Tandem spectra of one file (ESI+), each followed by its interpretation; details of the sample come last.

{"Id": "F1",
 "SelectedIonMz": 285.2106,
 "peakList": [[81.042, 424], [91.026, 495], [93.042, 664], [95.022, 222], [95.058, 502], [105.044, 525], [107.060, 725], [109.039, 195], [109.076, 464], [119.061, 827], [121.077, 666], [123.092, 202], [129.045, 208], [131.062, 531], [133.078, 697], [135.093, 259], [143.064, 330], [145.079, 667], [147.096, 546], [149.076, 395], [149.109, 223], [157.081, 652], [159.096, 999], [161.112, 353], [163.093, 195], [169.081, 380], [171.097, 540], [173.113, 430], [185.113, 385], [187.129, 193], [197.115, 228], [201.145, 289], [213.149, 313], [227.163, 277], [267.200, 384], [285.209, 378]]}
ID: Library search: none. No confident formula. Losses from the precursor: H2O to 267.200. Small ions: 123.092 C7H11N2+, 109.076 C6H9N2+. It comes off at 8.2 min.

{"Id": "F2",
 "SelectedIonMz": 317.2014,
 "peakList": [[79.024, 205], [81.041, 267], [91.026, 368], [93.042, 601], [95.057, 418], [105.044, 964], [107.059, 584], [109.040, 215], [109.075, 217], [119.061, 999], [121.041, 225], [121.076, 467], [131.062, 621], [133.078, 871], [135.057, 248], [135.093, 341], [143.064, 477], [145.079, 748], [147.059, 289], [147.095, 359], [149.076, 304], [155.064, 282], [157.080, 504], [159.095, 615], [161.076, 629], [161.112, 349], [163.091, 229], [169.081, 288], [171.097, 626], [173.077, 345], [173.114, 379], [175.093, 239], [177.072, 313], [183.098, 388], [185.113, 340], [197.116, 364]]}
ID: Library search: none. No confident formula. Small ions: 109.040 C5H5N2O+, 105.044 C6H5N2+. It comes off at 7.9 min.

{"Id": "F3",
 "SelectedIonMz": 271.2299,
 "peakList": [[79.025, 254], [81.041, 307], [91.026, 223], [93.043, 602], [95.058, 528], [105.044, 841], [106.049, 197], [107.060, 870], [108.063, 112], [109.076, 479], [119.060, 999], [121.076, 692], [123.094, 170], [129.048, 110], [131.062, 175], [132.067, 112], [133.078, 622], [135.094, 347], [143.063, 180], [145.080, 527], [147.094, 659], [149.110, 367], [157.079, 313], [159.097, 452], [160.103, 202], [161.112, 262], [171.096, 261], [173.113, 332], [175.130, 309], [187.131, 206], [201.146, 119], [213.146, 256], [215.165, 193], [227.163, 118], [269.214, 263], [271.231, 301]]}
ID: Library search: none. No confident formula. It comes off at 8.1 min.

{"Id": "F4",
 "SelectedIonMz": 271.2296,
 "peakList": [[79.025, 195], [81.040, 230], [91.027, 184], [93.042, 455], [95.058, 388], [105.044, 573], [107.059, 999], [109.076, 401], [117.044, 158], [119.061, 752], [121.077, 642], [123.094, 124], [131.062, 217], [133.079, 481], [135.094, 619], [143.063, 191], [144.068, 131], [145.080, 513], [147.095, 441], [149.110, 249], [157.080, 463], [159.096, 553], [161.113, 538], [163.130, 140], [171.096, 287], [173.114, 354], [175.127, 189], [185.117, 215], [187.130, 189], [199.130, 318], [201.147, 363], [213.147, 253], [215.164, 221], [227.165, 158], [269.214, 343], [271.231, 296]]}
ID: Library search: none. No confident formula. It comes off at 8.1 min.

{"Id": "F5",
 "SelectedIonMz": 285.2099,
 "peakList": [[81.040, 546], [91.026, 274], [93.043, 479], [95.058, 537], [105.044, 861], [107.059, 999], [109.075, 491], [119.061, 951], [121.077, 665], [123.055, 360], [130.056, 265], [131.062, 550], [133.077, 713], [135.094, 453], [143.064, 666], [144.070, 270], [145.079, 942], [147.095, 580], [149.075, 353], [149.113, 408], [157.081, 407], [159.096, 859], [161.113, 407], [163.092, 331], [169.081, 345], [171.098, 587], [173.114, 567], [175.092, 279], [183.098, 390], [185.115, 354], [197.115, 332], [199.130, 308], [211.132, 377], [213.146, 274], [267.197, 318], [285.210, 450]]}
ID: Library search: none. No confident formula. It comes off at 8.2 min.

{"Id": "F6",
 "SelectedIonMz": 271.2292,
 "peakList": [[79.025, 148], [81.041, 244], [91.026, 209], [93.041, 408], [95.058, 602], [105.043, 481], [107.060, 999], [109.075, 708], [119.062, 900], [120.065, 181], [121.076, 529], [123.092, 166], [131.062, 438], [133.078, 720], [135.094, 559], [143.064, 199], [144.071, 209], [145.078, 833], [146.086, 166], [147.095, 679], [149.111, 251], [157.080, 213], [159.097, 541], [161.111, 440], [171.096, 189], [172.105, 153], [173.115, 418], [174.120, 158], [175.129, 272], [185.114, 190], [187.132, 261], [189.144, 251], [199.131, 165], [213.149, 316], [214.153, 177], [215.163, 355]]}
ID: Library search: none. No confident formula. It comes off at 8.0 min.

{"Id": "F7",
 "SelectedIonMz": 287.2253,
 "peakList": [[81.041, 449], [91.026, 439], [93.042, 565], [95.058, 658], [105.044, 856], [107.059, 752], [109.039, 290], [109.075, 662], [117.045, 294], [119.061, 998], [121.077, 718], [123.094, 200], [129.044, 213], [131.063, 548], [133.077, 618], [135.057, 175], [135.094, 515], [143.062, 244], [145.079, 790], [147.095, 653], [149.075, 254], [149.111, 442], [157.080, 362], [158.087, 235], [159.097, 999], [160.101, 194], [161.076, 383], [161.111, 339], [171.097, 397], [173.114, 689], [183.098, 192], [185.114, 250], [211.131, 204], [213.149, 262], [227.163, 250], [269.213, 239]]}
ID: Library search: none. No confident formula. Losses from the precursor: H2O to 269.213. It comes off at 7.9 min.

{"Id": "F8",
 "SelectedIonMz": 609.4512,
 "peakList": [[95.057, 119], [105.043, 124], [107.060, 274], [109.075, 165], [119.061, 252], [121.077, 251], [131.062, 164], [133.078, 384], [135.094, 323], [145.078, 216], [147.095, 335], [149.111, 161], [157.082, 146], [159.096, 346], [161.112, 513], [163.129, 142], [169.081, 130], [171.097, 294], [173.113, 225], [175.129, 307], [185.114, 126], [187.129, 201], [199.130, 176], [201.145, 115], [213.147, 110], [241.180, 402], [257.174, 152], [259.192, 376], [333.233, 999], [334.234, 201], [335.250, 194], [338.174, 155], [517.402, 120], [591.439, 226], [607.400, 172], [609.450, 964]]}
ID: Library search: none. No confident formula. Losses from the precursor: H2O to 591.439. Small ions: 119.061 C7H7N2+, 107.060 C6H7N2+. It comes off at 8.0 min.

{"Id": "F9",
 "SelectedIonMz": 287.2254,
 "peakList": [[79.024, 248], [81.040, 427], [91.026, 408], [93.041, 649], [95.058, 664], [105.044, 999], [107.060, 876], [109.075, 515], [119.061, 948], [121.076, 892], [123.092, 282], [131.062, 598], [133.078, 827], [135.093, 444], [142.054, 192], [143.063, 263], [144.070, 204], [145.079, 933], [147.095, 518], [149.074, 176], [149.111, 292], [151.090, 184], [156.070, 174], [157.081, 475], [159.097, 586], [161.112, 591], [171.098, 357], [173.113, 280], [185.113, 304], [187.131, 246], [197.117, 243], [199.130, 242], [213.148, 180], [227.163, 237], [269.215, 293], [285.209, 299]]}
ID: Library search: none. No confident formula. Losses from the precursor: H2O to 269.215. Small ions: 119.061 C7H7N2+. It comes off at 7.9 min.

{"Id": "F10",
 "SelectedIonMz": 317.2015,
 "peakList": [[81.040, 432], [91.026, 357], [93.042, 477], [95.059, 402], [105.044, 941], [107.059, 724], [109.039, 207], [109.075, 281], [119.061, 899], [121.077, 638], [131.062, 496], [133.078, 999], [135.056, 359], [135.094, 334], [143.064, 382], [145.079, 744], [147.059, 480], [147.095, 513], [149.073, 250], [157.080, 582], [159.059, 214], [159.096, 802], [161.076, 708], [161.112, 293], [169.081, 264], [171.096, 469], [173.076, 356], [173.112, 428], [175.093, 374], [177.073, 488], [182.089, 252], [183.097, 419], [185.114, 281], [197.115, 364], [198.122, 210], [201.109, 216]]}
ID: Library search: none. No confident formula. Small ions: 105.044 C6H5N2+. It comes off at 7.9 min.

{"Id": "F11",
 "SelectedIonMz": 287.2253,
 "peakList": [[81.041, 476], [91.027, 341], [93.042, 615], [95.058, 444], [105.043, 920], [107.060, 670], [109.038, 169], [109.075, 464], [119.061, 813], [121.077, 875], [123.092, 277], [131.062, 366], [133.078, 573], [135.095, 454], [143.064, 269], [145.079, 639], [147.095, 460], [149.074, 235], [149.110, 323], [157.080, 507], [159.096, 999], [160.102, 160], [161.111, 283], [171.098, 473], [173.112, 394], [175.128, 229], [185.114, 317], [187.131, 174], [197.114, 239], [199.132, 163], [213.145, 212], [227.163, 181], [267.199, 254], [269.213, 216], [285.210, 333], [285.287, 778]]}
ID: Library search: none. No confident formula. It comes off at 7.9 min.

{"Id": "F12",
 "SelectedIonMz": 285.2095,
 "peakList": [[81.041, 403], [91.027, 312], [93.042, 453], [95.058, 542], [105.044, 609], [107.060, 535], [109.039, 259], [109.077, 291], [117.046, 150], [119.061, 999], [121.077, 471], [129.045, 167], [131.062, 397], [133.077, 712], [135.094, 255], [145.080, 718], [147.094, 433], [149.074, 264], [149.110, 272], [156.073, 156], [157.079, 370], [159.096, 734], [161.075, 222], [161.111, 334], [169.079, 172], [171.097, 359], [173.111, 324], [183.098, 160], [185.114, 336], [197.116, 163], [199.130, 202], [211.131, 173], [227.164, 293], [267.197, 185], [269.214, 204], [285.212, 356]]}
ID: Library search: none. No confident formula. Small ions: 129.045 C8H5N2+, 119.061 C7H7N2+. It comes off at 8.1 min.

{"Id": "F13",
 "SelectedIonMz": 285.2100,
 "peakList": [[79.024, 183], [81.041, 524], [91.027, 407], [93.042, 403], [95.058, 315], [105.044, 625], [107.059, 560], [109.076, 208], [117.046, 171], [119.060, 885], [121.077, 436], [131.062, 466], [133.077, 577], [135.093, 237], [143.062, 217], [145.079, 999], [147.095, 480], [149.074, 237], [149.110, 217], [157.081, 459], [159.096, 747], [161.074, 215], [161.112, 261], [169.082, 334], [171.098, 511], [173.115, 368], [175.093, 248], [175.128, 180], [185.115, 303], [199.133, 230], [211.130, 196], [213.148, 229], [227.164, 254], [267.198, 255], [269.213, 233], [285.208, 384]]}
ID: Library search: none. No confident formula. Losses from the precursor: H2O to 267.198. Small ions: 109.076 C6H9N2+. It comes off at 8.1 min.

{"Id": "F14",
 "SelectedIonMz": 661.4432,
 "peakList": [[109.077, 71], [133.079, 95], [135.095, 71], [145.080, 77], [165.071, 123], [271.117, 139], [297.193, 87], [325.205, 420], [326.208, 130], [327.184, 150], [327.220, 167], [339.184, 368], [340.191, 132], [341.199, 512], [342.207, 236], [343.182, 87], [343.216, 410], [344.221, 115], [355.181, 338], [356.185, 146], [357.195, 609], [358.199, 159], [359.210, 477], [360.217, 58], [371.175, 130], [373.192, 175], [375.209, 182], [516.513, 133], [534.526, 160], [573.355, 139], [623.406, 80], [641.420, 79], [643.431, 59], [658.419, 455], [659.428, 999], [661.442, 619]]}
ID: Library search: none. Tentative formulas, best first: C37H61N2O8+, score 0.73. Top candidate: [M+H]+ of C37H60N2O8. Assuming C37H61N2O8+: assigned ions: 643.431 C37H59N2O7+, 573.355 C32H49N2O7+, 360.217 C21H30NO4+, 355.181 C24H23N2O+, 343.216 C24H27N2+, 342.207 C21H28NO3+, 340.191 C21H26NO3+, 271.117 C13H19O6+, 109.077 C6H9N2+. It comes off at 8.2 min.

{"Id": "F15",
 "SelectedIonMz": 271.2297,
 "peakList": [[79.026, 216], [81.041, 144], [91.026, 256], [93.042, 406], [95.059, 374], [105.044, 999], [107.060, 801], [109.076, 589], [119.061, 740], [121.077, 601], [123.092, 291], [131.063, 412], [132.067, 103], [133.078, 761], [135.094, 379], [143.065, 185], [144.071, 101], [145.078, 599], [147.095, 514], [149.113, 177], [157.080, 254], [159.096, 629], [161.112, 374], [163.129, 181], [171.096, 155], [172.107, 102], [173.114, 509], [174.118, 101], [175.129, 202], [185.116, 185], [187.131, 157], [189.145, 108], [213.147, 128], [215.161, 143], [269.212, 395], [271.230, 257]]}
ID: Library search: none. No confident formula. It comes off at 8.2 min.

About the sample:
Species: Sarcophyton glaucum
MS platform: maXis
Sample: latitude and longitude as deposited: 7.26 N, 134.52 E; extract: dichloromethane-methanol (1:1); strain: S. glaucum clade D; method: C18 reverse phase, ESI positive, maXis; material: soft coral crude extract; setting: Short Drop-Off, outer slope
Dataset: Sarcophyton coral samples from Palau
Keywords: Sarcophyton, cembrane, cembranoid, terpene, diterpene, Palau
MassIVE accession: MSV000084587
